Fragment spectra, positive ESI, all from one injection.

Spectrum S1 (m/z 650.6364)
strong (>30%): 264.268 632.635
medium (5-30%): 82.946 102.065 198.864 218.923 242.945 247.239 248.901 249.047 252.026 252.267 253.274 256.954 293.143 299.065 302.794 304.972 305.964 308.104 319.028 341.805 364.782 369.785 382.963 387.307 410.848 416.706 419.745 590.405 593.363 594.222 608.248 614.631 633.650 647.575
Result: Best ion formula, uncertain: C42H84NO3+. A better scan would help confirm this. Eluted at 412 s.

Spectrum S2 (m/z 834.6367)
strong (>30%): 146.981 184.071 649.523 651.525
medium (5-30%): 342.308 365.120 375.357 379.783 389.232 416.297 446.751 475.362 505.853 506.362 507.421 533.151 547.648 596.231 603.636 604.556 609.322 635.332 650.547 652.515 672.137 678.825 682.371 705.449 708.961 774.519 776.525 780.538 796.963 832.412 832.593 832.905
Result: Best ion formula, uncertain: C49H89NO7P+. Eluted at 343 s.

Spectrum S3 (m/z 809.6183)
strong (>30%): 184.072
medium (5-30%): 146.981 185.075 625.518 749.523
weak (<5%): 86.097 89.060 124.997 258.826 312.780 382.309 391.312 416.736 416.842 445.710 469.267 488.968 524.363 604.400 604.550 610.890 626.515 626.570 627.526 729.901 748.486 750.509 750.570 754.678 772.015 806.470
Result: Best ion formula, uncertain: C46H86N2O7P+. Another ion of the same compound would help confirm this. Eluted at 342 s.
Peaks: m/z 184.072 C5H15NO4P+

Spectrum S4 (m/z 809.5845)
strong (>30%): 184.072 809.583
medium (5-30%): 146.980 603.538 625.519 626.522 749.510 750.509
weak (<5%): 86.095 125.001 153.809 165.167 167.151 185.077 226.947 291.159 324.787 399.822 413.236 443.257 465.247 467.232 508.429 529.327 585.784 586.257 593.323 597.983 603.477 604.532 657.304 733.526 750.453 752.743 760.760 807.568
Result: Best ion formula, uncertain: C45H82N2O8P+. A better scan would help confirm this. Eluted at 332 s.
Peaks: m/z 184.072 C5H15NO4P+; m/z 749.510 C43H74O8P+ (C2H8N2 lost); m/z 750.509 C42H73NO8P+ (C3H9N lost); m/z 809.583 C45H82N2O8P+ (precursor)

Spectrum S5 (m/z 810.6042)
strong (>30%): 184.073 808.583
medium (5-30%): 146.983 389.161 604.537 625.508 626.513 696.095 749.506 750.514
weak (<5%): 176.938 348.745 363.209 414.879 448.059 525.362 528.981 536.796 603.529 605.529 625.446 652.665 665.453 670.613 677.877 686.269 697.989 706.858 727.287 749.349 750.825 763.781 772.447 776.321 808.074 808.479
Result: The ion is C46H85NO8P+. Eluted at 305 s.
Peaks: m/z 146.983 C4H4O4P+; m/z 604.537 C35H75NO4P+; m/z 625.508 C34H74O7P+

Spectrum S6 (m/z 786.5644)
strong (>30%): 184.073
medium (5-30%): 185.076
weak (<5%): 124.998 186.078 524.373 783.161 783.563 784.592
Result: Best ion formula, uncertain: C43H81NO9P+. Eluted at 349 s.
Peaks: m/z 184.073 C5H15NO4P+

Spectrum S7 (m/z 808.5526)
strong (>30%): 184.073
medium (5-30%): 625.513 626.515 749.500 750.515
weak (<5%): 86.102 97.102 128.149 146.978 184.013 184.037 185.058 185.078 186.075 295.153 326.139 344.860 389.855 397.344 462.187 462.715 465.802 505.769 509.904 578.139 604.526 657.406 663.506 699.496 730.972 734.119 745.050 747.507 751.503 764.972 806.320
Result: Best ion formula, uncertain: C45H79NO9P+. Eluted at 336 s.

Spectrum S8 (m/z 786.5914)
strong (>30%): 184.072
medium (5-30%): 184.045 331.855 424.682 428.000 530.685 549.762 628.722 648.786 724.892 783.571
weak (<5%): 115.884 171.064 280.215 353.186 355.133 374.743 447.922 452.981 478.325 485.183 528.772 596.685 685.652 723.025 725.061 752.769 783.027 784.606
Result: Best ion formula, uncertain: C44H85NO8P+. A better scan would help confirm this. Eluted at 269 s.
Peaks: m/z 171.064 C8H11O4+; m/z 184.072 C5H15NO4P+

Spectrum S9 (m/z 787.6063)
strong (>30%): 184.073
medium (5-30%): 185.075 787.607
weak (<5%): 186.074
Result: Best ion formula, uncertain: C44H85NO8P+. The selected precursor is its M+1 isotope peak. Eluted at 344 s.

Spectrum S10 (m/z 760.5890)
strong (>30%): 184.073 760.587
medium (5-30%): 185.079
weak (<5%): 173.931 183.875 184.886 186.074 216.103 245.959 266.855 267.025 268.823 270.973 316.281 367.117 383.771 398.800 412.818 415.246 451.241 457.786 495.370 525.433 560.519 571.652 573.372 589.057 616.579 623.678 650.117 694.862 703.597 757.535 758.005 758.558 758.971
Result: C42H83NO8P+; most likely C42H82NO8P as [M+H]+. No structure assigned. Likely class: Glycerophospholipids. Eluted at 361 s.

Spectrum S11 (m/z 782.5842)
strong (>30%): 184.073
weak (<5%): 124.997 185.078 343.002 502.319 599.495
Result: Best ion formula, uncertain: C41H82N3NaO7P+. Another ion of the same compound would help confirm this. Eluted at 351 s.

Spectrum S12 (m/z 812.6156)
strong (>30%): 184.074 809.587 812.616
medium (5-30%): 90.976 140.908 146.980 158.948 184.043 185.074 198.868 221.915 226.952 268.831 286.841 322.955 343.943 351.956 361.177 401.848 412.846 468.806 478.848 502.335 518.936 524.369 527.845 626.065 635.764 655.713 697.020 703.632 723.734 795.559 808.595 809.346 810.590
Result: Likely the lipid PC 38:3 (C46H86NO8P, [M+H]+). Eluted at 444 s.

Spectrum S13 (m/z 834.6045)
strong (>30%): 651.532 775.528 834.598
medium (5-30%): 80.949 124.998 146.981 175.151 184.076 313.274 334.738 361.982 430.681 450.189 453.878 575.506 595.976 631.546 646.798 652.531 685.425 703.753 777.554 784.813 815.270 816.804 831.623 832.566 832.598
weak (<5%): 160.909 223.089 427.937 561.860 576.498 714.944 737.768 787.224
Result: Best ion formula, uncertain: C48H85NO8P+. A better scan would help confirm this. Eluted at 354 s.

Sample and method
Sample origin: Homo sapiens
Instrument: maXis
Dataset: DrugMetabolism
MassIVE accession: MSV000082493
